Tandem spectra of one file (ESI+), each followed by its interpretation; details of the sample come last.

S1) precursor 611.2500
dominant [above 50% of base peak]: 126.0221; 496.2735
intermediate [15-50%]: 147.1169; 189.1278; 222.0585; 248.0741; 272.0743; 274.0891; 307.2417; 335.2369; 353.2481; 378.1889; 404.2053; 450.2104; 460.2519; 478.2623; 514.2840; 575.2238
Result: Low-mass fragments fit 147.1169 C11H15+. Retention time: 2.2 min.

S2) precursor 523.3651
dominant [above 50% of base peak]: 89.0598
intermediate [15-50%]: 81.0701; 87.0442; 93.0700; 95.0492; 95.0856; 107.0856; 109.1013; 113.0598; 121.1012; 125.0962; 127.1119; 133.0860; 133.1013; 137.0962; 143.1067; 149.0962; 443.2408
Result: Low-mass fragments fit 133.1013 C10H13+, 109.1013 C8H13+, 107.0856 C8H11+, 95.0856 C7H11+, 93.0700 C7H9+, 89.0598 C4H9O2+, 87.0442 C4H7O2+, 81.0701 C6H9+. Commonly read as 89.0598 (polyethylene glycol unit), though other structures fit. Formula candidates: C30H51O7+ 0.25. Retention time: 2.3 min.

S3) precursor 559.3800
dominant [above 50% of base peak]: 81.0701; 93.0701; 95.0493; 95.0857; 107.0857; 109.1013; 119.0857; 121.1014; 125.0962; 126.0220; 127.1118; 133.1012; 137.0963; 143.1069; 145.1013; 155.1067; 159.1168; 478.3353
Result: Low-mass fragments fit 159.1168 C12H15+, 145.1013 C11H13+, 133.1012 C10H13+, 119.0857 C9H11+, 109.1013 C8H13+, 107.0857 C8H11+, 95.0857 C7H11+, 93.0701 C7H9+, 81.0701 C6H9+. Retention time: 2.3 min.

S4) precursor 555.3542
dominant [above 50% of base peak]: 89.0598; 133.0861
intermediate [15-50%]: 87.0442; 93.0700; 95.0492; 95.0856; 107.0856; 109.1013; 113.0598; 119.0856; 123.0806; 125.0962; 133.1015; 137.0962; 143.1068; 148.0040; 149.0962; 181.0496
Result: Low-mass fragments fit 133.1015 C10H13+, 119.0856 C9H11+, 109.1013 C8H13+, 107.0856 C8H11+, 95.0856 C7H11+, 93.0700 C7H9+, 89.0598 C4H9O2+, 87.0442 C4H7O2+. Commonly read as 89.0598 (polyethylene glycol unit), though other structures fit. Retention time: 2.3 min.

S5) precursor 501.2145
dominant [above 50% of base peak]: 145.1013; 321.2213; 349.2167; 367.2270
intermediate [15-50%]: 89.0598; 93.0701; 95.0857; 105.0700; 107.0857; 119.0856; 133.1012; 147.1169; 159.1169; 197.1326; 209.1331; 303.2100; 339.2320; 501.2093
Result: Low-mass fragments fit 159.1169 C12H15+, 147.1169 C11H15+, 145.1013 C11H13+, 133.1012 C10H13+, 119.0856 C9H11+, 107.0857 C8H11+, 105.0700 C8H9+, 95.0857 C7H11+, 93.0701 C7H9+, 89.0598 C4H9O2+. Commonly read as 89.0598 (polyethylene glycol unit), though other structures fit. Formula candidates: C27H33O9+ 0.16. Retention time: 2.3 min.

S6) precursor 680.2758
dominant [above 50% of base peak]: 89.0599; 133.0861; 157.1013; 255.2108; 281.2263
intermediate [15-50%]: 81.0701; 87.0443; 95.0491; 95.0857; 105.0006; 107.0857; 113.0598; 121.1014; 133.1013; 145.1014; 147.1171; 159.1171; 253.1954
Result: Formula candidates: C29H46NO17+ 0.76. Assuming C29H46NO17+: main product ions: 281.2263 C21H29+, 255.2108 C19H27+, 253.1954 C19H25+, 159.1171 C12H15+, 157.1013 C12H13+, 147.1171 C11H15+, 145.1014 C11H13+, 133.1013 C10H13+, 133.0861 C6H13O3+, 113.0598 C6H9O2+, 107.0857 C8H11+, 95.0857 C7H11+, 95.0491 C6H7O+, 89.0599 C4H9O2+, 87.0443 C4H7O2+, 81.0701 C6H9+. Retention time: 2.3 min.

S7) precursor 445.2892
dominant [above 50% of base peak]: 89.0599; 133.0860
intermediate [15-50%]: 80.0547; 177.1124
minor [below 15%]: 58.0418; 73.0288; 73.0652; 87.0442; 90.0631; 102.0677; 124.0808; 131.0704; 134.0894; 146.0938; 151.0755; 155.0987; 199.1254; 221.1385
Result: Low-mass fragments fit 89.0599 C4H9O2+, 87.0442 C4H7O2+, 73.0288 C3H5O2+. Commonly read as 89.0599 (polyethylene glycol unit), though other structures fit. Retention time: 2.3 min.

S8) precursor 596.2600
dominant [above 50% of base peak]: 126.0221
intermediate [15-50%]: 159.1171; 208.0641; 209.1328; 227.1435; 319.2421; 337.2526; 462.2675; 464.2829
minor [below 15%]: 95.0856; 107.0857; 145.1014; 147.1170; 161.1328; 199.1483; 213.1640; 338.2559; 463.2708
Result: Tentatively 3-Sulfocholyltaurine, CC(CCC(=O)NCCS(=O)(=O)O)C1CCC2C3C(O)CC4CC(OS(=O)(=O)O)CCC4(C)C3CC(O)C12C or a related isomer (C26H45NO10S2, [M+H]+). Likely class: Steroids and steroid derivatives. Retention time: 2.4 min.
Ranked candidates for C26H45NO10S2 [M+H]+: 3-Sulfocholyltaurine, CC(CCC(=O)NCCS(=O)(=O)O)C1CCC2C3C(O)CC4CC(OS(=O)(=O)O)CCC4(C)C3CC(O)C12C, p=0.22 | CC(CCC(=O)NCCS(=O)(=O)O)C1CCC2C3C(OS(=O)(=O)O)CC4CC(O)CCC4(C)C3CC(O)C12C, p=0.08 | CC(CCC(=O)NCCS(=O)(=O)O)C1CCC2C3C(OS(=O)(=O)O)C(O)C4CC(O)CCC4(C)C3CCC12C, p=0.03 | none of these, p=0.67
Annotated peaks: m/z 95.0856 C7H11+ | m/z 107.0857 C8H11+ | m/z 126.0221 C2H8NO3S+ | m/z 145.1014 C11H13+ | m/z 147.1170 C11H15+ | m/z 159.1171 C12H15+ | m/z 161.1328 C12H17+ | m/z 199.1483 C15H19+ | m/z 208.0641 C7H14NO4S+ | m/z 209.1328 C16H17+ | m/z 213.1640 C16H21+ | m/z 227.1435 C16H19O+ | m/z 319.2421 C24H31+ | m/z 337.2526 C24H33O+ | m/z 462.2675 C22H40NO9+ | m/z 464.2829 C22H42NO9+

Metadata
Organism or sample type: Homo sapiens
Acquired on: Q Exactive
Study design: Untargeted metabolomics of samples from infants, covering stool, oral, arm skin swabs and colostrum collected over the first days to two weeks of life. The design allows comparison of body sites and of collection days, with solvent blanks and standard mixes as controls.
Run details: method: C18 reverse phase, positive ESI, Q Exactive; extract: ethanol-water (9:1); material: feces
